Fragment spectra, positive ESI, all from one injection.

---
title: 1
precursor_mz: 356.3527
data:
  297.3350: 11
  296.3322: 57  # C20H42N+ (loss of C2H4O2)
  270.3081: 3
  269.3039: 23
  268.3007: 100  # C18H38N+ (loss of C4H8O2)
  184.2066: 24  # C12H26N+ (loss of C10H20O2)
  171.1953: 3
  170.1912: 22  # C11H24N+ (loss of C11H22O2)
  156.1750: 14  # C10H22N+
  142.1602: 18  # C9H20N+
  128.1440: 7  # C8H18N+
  71.0852: 4  # C5H11+
  69.0695: 5  # C5H9+
  58.0653: 21  # C3H8N+
-> C22H46NO2+; most likely C22H45NO2 as [M+H]+. No structure assigned. Retention time: 37.9 min.

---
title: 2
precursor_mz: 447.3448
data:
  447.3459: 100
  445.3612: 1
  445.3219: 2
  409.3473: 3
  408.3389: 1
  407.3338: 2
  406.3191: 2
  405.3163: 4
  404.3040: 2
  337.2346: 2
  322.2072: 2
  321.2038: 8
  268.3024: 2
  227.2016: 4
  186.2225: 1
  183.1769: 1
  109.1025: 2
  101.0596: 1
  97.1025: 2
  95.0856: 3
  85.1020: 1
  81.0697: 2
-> Tentative composition C26H48NaO4+. This spectrum alone may not be enough to confirm it. Retention time: 37.8 min.

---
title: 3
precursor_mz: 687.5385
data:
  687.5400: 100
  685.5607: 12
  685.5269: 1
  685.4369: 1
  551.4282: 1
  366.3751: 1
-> The ion is C37H76NaO9+. Another ion of the same compound would help confirm this. Retention time: 38.0 min.

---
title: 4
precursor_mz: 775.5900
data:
  775.5927: 100  # C41H84NaO11+ (precursor)
  773.5772: 1
  644.5162: 1
  643.5146: 2  # C35H72NaO8+ (loss of C6H12O3)
  453.3920: 1  # C26H54NaO4+
  409.3502: 1
  397.3496: 1  # C28H45O+
  395.3504: 1
  395.3379: 1
  394.3465: 1
  393.3200: 1  # C21H45O6+
  189.1493: 3  # C10H21O3+
  117.0914: 1  # C6H13O2+
  73.0649: 1  # C4H9O+
-> Tentative composition C41H84NaO11+. Another ion of the same compound would help confirm this. Retention time: 38.4 min.

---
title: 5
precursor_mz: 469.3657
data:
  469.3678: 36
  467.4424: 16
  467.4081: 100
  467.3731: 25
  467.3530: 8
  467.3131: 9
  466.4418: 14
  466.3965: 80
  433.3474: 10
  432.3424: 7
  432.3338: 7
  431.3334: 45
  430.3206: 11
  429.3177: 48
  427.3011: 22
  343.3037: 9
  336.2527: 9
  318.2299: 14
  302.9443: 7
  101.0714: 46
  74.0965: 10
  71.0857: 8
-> By mass alone: 101.0714 C4H9N2O+, 74.0965 C4H12N+, 71.0857 C5H11+. No formula scored well. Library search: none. Retention time: 38.4 min.

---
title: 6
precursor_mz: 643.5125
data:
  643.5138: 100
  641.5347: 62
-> The ion is C35H72NaO8+. Another ion of the same compound would help confirm this. Retention time: 38.4 min.

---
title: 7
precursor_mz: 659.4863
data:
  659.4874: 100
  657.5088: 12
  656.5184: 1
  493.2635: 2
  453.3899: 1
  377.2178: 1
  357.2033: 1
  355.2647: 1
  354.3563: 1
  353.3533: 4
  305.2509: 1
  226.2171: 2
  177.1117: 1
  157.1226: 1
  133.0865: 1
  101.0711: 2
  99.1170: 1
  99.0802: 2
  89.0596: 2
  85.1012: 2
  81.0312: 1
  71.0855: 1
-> Tentative composition C35H72KO8+. Another ion of the same compound would help confirm this. Retention time: 38.4 min.

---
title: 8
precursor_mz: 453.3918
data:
  453.3927: 100  # C26H54NaO4+ (precursor)
  451.3754: 1
  417.3141: 1
  415.3026: 2
  413.2836: 1
  315.2411: 1
  314.2399: 2
  313.2358: 13  # C16H34NaO4+ (loss of C10H20)
  182.9362: 1
-> Tentative composition C26H54NaO4+. Retention time: 37.9 min.
Ranked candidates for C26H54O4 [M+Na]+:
1-[2-[2-(2-decoxyethoxy)ethoxy]ethoxy]decane, CCCCCCCCCCOCCOCCOCCOCCCCCCCCCC: 12%
none of these: 88%

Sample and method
Mass spectrometer: maXis
Study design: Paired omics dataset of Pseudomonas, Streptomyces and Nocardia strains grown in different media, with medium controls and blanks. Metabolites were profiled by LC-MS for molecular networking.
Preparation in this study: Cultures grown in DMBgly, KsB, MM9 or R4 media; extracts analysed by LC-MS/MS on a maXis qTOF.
Run type: medium control
Medium: R4
Title: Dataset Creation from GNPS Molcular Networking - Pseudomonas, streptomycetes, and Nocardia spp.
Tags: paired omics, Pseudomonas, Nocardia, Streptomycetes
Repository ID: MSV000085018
